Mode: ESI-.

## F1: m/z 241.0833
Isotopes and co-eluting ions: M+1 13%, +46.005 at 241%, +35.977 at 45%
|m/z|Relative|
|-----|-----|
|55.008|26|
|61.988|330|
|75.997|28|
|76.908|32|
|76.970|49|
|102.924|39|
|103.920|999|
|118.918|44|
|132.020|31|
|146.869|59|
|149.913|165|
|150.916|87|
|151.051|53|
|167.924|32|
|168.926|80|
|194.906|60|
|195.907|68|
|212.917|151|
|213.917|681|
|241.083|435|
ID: Reads as inorganic or metal-containing ion. RT 2.5 min. Collision energy 57.

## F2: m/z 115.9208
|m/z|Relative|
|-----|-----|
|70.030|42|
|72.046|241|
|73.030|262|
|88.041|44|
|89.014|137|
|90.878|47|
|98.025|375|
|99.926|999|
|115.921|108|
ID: No formula scored well. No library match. The spectrum may be mixed. RT 2.4 min. Collision energy 57.

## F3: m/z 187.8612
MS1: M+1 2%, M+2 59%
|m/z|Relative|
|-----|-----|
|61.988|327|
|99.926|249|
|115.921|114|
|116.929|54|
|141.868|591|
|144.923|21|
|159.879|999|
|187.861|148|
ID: Reads as inorganic or metal-containing ion. RT 2.5 min. Collision energy 57.

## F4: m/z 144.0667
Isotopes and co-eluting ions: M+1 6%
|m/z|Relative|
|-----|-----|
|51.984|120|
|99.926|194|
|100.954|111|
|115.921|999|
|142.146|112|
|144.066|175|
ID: Best ion formula, uncertain: C6H10NO3-. Some main peaks are unassigned, so the spectrum may be mixed. RT 2.5 min. Collision energy 57.

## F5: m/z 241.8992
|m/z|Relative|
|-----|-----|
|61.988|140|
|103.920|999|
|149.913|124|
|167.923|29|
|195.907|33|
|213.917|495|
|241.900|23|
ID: Reads as inorganic or metal-containing ion. RT 2.4 min. Collision energy 57.

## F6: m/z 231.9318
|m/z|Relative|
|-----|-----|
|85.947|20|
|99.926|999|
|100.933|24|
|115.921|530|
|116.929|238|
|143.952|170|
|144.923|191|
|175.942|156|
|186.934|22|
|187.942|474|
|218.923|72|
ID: Reads as inorganic or metal-containing ion. RT 2.5 min. Collision energy 57.

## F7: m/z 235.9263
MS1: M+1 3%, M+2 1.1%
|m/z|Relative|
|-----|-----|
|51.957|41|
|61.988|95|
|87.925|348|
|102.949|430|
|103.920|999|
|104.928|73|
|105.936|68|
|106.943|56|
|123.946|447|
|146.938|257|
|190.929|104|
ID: Reads as inorganic or metal-containing ion. RT 2.5 min. Collision energy 57.

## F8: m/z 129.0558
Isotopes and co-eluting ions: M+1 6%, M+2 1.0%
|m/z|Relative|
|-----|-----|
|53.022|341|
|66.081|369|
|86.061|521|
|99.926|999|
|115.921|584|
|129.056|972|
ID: C6H9O3-; most likely C6H10O3 as [M-H]-. No structure assigned. Some main peaks are unassigned, so the spectrum may be mixed. RT 2.4 min. Collision energy 57.

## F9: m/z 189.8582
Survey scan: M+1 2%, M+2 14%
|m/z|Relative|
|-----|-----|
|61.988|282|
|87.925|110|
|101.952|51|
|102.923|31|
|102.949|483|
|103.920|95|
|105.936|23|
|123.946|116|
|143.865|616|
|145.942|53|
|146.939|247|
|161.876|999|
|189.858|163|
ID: Reads as inorganic or metal-containing ion. RT 2.4 min. Collision energy 57.

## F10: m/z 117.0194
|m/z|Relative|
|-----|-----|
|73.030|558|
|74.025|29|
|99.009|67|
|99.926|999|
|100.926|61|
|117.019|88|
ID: Mass differences fit CO2 to 73.030. Peaks explained: 99.009 C4H3O3-, 73.030 C3H5O2-. [M-H]- of C4H6O4, probably Succinic acid, O=C(O)CCC(=O)O. The spectrum may be mixed. RT 2.5 min. Collision energy 57.

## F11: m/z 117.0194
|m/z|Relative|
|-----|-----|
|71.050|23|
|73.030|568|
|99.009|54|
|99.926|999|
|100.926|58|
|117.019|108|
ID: Mass differences fit CO2 to 73.030. [M-H]- of C4H6O4, probably Succinic acid, O=C(O)CCC(=O)O. The spectrum may be mixed. RT 2.4 min. Collision energy 57.

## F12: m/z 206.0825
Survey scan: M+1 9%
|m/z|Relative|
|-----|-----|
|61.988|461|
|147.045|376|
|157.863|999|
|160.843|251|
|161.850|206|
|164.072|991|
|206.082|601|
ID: Mass differences fit C2H2O to 164.072. Ion formula C11H12NO3-; adduct and structure open. Class: Carboxylic acids and derivatives. RT 2.5 min. Collision energy 57.

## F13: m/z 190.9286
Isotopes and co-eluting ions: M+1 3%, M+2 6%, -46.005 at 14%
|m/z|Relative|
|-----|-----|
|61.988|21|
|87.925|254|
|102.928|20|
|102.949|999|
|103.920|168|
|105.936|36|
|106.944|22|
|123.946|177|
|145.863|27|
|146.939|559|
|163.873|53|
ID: Reads as inorganic or metal-containing ion. RT 2.5 min. Collision energy 57.

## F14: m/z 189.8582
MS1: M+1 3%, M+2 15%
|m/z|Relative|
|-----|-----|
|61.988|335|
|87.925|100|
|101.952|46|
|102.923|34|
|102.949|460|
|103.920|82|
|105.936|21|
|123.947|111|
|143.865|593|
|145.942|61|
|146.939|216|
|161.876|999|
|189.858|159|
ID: Reads as inorganic or metal-containing ion. RT 2.5 min. Collision energy 57.

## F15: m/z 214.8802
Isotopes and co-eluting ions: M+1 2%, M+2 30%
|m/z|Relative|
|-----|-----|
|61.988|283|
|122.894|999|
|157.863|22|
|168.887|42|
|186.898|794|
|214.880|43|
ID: Reads as inorganic or metal-containing ion. RT 2.5 min. Collision energy 57.

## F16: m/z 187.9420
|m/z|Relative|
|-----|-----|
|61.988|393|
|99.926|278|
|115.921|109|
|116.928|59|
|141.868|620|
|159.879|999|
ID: Reads as inorganic or metal-containing ion. The spectrum may be mixed. RT 2.5 min. Collision energy 57.

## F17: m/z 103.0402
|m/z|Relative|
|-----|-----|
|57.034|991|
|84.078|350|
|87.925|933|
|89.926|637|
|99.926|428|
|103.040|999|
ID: Mass differences fit CH2O2 to 57.034. Ion formula C4H7O3-; adduct and structure open. The spectrum may be mixed. RT 2.4 min. Collision energy 57.

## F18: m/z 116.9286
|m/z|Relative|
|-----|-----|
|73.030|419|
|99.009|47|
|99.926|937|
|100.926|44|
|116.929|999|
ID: No formula scored well. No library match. The spectrum may be mixed. RT 2.5 min. Collision energy 57.

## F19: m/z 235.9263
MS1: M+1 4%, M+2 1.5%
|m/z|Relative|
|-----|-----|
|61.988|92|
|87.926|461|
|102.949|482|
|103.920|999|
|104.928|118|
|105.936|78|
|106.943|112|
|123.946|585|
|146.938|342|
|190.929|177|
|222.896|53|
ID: Reads as inorganic or metal-containing ion. RT 2.4 min. Collision energy 57.

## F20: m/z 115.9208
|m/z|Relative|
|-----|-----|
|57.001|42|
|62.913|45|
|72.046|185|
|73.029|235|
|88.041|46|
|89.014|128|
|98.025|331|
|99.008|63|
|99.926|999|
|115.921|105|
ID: No formula scored well. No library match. The spectrum may be mixed. RT 2.5 min. Collision energy 57.

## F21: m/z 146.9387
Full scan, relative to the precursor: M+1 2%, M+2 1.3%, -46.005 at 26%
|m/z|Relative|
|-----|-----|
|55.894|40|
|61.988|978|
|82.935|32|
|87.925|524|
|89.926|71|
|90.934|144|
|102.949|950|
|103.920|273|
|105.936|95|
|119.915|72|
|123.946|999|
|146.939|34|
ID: Reads as inorganic or metal-containing ion. RT 2.5 min. Collision energy 57.

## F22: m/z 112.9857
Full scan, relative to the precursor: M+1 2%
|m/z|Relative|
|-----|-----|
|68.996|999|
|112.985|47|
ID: Mass differences fit CO2 to 68.996. Tentatively Trifluoroacetic acid, O=C(O)C(F)(F)F (C2HF3O2, [M-H]-). Class: Carboxylic acids and derivatives. A better scan would help confirm this. RT 2.5 min. Collision energy 57.
Possible structures for C2HF3O2 [M-H]- (probability): Trifluoroacetic acid, O=C(O)C(F)(F)F 0.68; 2,2-difluoro-2-hydroxyacetyl fluoride, O=C(F)C(O)(F)F 0.03; other 0.29

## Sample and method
Study organism: Eggerthella lenta
MS platform: Thermo Q Exactive HF hybrid Orbitrap
Sample: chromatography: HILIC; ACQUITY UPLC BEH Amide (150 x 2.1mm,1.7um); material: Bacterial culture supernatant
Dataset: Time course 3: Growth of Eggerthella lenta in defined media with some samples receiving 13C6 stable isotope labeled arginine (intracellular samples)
